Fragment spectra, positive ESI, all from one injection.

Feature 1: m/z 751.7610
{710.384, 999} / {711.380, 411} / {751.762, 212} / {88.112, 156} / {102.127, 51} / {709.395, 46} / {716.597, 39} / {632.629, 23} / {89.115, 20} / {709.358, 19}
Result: Fragments with one fitting formula: 102.127 C6H16N+, 88.112 C5H14N+. Eluted at 9.0 min.

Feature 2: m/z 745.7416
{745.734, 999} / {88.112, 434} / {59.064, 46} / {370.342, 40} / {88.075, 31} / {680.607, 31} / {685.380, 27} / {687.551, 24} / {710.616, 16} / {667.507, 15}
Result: Fragments with one fitting formula: 88.112 C5H14N+, 88.075 C4H10NO+. Eluted at 9.4 min.

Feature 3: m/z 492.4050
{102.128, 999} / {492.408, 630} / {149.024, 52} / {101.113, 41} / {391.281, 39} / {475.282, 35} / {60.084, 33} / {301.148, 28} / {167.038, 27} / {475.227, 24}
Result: Fragments with one fitting formula: 102.128 C6H16N+. Formula candidates: C30H54NO4+ (score 0.46, explains 41%). Eluted at 7.9 min.

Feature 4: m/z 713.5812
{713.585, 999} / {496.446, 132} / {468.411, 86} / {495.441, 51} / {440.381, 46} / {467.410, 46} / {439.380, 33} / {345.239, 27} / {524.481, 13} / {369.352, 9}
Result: Best ion formula, uncertain: C47H78NaO3+. This ion alone may not settle the call. Eluted at 9.5 min.

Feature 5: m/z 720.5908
{369.351, 999} [C27H45+] / {703.565, 155} [C47H75O4+] / {335.220, 138} [C20H31O4+] / {317.210, 92} [C20H29O3+] / {579.535, 80} [C37H71O4+] / {685.556, 16} / {161.129, 16} / {243.210, 16} / {299.202, 16} / {147.115, 15}
Result: [M+NH4]+ of C47H74O4; best candidate, uncertain: CCCCCC(O)C=CC1C(=O)C=CC1CC=CCCCC(=O)OC1CCC2(C)C(=CCC3C2CCC2(C)C(C(C)CCCC(C)C)CCC32)C1. Likely class: Steroids and steroid derivatives. Eluted at 8.8 min.
Chance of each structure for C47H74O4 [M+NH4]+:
  CCCCCC(O)C=CC1C(=O)C=CC1CC=CCCCC(=O)OC1CCC2(C)C(=CCC3C2CCC2(C)C(C(C)CCCC(C)C)CCC32)C1 0.62
  none of these 0.38

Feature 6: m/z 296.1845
{149.023, 999} [C8H5O3+] / {279.160, 164} [C16H23O4+] / {205.085, 162} / {121.028, 33}
Result: [M+NH4]+ of C16H22O4; probably Dibutyl phthalate, CCCCOC(=O)c1ccccc1C(=O)OCCCC or a near isomer. Eluted at 9.3 min.
Chance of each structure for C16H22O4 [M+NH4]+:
  Dibutyl phthalate, CCCCOC(=O)c1ccccc1C(=O)OCCCC 0.45
  Diisobutyl phthalate, CC(C)COC(=O)c1ccccc1C(=O)OCC(C)C 0.03
  none of these 0.52

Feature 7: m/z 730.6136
{369.351, 999} [C27H45+] / {730.610, 419} [C49H80NO3+ (precursor)] / {695.576, 226} [C49H75O2+] / {367.336, 69} [C27H43+] / {327.231, 41} [C22H31O2+] / {161.132, 25} / {147.117, 20} / {243.209, 18} / {175.147, 15} / {712.605, 14}
Result: Likely the lipid CE 22:6;O (C49H76O3, [M+NH4]+). Eluted at 9.2 min.

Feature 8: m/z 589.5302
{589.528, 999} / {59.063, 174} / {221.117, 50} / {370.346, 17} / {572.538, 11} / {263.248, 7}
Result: Best ion formula, uncertain: C37H69N2O3+. This ion alone may not settle the call. Eluted at 8.3 min.

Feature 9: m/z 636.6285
{618.618, 999} [C41H80NO2+] / {636.628, 303} [C41H82NO3+ (precursor)] / {264.267, 259} [C18H34N+] / {600.608, 93} [C41H78NO+] / {250.252, 84} [C17H32N+] / {282.278, 38} / {252.268, 25} / {588.608, 24} / {268.261, 13}
Result: Tentatively the lipid Cer 41:1;O2 (C41H81NO3, [M+H]+). Eluted at 8.8 min.

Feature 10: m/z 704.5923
{369.351, 999} [C27H45+] / {687.570, 665} [C47H75O3+] / {319.226, 464} [C20H31O3+] / {704.594, 224} [C47H78NO3+ (precursor)] / {301.215, 48} [C20H29O2+] / {161.132, 21} / {147.116, 19} / {243.211, 18} / {287.273, 14} / {259.239, 14}
Result: Likely the lipid CE 20:5;O (C47H74O3, [M+NH4]+). Eluted at 9.4 min.

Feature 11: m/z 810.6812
{792.669, 999} [C48H90NO7+] / {630.617, 463} [C42H80NO2+] / {184.072, 215} [C9H12O4+•] / {264.267, 164} [C18H34N+] / {612.605, 127} [C42H78NO+] / {648.631, 83} [C42H82NO3+] / {669.618, 66} [C45H81O3+] / {751.512, 28} / {751.570, 27} / {282.281, 21}
Result: Tentatively the lipid HexCer 42:2;O2 (C48H91NO8, [M+H]+). Eluted at 8.0 min.

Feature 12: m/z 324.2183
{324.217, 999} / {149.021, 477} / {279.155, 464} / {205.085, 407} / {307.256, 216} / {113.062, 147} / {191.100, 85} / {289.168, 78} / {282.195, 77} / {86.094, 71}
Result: The ion is C18H30NO4+. A better scan would help confirm this. Eluted at 8.0 min.

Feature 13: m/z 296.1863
{149.023, 999} [C8H5O3+] / {279.160, 163} [C16H23O4+] / {205.086, 156} / {121.029, 35}
Result: [M+NH4]+ of C16H22O4; probably Dibutyl phthalate, CCCCOC(=O)c1ccccc1C(=O)OCCCC or a near isomer. Eluted at 7.9 min.
Chance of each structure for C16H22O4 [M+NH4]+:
  Dibutyl phthalate, CCCCOC(=O)c1ccccc1C(=O)OCCCC 0.45
  Diisobutyl phthalate, CC(C)COC(=O)c1ccccc1C(=O)OCC(C)C 0.03
  none of these 0.52

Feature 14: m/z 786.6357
{184.072, 999} [C5H15NO4P+] / {645.616, 830} [C43H81O3+]
Result: Best ion formula, uncertain: C45H89NO7P+. A better scan would help confirm this. Eluted at 8.3 min.

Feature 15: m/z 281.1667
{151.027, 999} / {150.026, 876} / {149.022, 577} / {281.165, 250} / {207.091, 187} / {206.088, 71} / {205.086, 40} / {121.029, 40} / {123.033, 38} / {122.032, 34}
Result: Best ion formula, uncertain: C16H23O4+. The selected precursor is its M+2 isotope peak. Eluted at 8.0 min.

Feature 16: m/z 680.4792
{663.454, 999} [C42H64O4P+] / {607.387, 356} [C38H56O4P+] / {551.326, 201} [C34H48O4P+] / {680.482, 187} [C42H67NO4P+ (precursor)] / {495.262, 148} [C30H40O4P+] / {439.202, 32} / {59.063, 17}
Result: [M+NH4]+ of C42H63O4P; best candidate, uncertain: Tris(2,4-di-tert-butylphenyl)phosphate, CC(C)(C)c1ccc(OP(=O)(Oc2ccc(C(C)(C)C)cc2C(C)(C)C)Oc2ccc(C(C)(C)C)cc2C(C)(C)C)c(C(C)(C)C)c1. Eluted at 8.1 min.
Chance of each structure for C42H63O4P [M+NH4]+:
  Tris(2,4-di-tert-butylphenyl)phosphate, CC(C)(C)c1ccc(OP(=O)(Oc2ccc(C(C)(C)C)cc2C(C)(C)C)Oc2ccc(C(C)(C)C)cc2C(C)(C)C)c(C(C)(C)C)c1 0.61
  tris(3,5-ditert-butylphenyl) phosphate, CC(C)(C)c1cc(OP(=O)(Oc2cc(C(C)(C)C)cc(C(C)(C)C)c2)Oc2cc(C(C)(C)C)cc(C(C)(C)C)c2)cc(C(C)(C)C)c1 0.04
  none of these 0.35

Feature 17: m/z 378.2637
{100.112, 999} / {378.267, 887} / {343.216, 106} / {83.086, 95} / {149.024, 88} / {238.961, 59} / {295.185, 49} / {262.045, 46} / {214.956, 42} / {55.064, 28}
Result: Formula candidates: C22H36NO4+ (score 0.57, explains 55%). Assuming C22H36NO4+: fragments: 100.112 C6H14N+, 83.086 C6H11+. Eluted at 7.9 min.

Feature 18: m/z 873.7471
{815.703, 999} [C47H95N2O8+] / {786.613, 307} / {184.073, 190} [C9H12O4+•] / {813.526, 53} / {813.573, 47} / {268.979, 41} / {771.258, 30} / {856.707, 27} / {645.615, 20} / {837.686, 19}
Result: Best ion formula, uncertain: C50H101N2O9+. This ion alone may not settle the call. Eluted at 8.3 min.

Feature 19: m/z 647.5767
{647.574, 999} [C45H75O2+ (precursor)] / {369.349, 161} [C27H45+] / {279.232, 60} [C18H31O2+] / {359.292, 25} [C24H39O2+] / {367.332, 23} / {463.434, 16} / {441.292, 15} / {439.353, 15} / {243.207, 11} / {477.448, 8}
Result: Tentatively the lipid CE 18:3 (C45H74O2, [M+H]+). Eluted at 9.3 min.

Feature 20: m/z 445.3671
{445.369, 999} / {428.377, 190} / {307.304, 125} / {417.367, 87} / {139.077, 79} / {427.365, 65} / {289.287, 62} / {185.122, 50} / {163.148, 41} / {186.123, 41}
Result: Fragments with one fitting formula: 163.148 C12H19+. Eluted at 9.3 min.

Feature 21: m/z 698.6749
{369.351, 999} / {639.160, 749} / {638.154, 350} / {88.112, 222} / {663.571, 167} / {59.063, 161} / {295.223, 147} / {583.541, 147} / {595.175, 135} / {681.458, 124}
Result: Best ion formula, uncertain: C47H88NO2+. A better scan would help confirm this. Eluted at 8.3 min.

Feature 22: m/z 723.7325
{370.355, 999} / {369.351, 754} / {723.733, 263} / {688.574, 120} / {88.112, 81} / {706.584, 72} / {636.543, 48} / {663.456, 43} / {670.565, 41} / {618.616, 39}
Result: Fragments with one fitting formula: 88.112 C5H14N+. Formula candidates: C46H95N2O3+ (score 0.32, explains 64%). Eluted at 8.8 min.

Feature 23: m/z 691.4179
{413.266, 999} / {691.415, 380} [C40H60NaO8+ (precursor)] / {301.140, 328} [C16H22NaO4+]
Result: Best ion formula, uncertain: C40H60NaO8+. A better scan would help confirm this. Eluted at 8.3 min.

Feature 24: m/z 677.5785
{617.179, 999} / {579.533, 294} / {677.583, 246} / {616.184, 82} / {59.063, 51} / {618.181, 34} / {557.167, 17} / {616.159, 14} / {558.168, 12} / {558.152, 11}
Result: Best ion formula, uncertain: C41H77N2O5+. This ion alone may not settle the call. Much of the strong signal is not assigned to this ion. Eluted at 7.8 min.

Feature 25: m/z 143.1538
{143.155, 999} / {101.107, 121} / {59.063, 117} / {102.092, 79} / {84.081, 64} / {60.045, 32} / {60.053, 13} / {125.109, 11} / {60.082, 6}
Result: C8H19N2+; most likely C8H18N2 as [M+H]+. No structure assigned. Eluted at 7.9 min.

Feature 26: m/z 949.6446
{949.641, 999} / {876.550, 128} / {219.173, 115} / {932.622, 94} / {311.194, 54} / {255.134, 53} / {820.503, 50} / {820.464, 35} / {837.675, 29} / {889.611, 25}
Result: Mass differences fit NH3 to 932.622. Eluted at 8.2 min.

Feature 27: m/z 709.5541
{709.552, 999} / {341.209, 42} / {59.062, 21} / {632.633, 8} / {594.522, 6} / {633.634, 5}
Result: Likely the lipid CE 20:5;O (C47H74O3, [M+Na]+). This ion alone may not settle the call. Eluted at 9.0 min.

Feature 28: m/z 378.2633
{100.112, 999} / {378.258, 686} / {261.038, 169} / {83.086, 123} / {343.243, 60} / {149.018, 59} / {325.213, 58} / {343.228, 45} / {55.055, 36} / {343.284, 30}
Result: Formula candidates: C22H36NO4+ (score 0.75, explains 51%). Assuming C22H36NO4+: assigned ions: 343.228 C22H31O3+, 100.112 C6H14N+, 83.086 C6H11+. Eluted at 8.3 min.

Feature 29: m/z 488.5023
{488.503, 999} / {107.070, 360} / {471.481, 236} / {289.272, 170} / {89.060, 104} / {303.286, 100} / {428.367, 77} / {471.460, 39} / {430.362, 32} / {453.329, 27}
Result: Fragments with one fitting formula: 107.070 C4H11O3+, 89.060 C4H9O2+. Eluted at 8.1 min.

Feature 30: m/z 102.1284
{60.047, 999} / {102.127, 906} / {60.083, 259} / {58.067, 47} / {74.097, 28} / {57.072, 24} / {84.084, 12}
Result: Best ion formula, uncertain: C6H16N+. Much of the strong signal is not assigned to this ion. Eluted at 8.3 min.

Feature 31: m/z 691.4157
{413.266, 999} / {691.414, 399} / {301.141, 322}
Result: Best ion formula, uncertain: C40H60NaO8+. A better scan would help confirm this. Eluted at 7.8 min.

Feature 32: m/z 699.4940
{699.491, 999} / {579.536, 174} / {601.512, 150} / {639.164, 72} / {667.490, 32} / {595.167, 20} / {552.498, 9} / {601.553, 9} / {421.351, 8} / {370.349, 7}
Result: Best ion formula, uncertain: C37H73NaO8P+. Eluted at 8.1 min.

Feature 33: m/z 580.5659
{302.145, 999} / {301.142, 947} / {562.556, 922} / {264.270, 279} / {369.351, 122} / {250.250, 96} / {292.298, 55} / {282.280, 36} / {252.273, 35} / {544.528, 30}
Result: The ion is C37H74NO3+. A better scan would help confirm this. Eluted at 7.8 min.

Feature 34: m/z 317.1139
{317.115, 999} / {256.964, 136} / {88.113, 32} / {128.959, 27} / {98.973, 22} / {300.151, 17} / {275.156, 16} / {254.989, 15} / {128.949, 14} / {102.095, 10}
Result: Best ion formula, uncertain: C16H22KO4+. This ion alone may not settle the call. Eluted at 8.3 min.

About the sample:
Sample: run type: pooled QC
Data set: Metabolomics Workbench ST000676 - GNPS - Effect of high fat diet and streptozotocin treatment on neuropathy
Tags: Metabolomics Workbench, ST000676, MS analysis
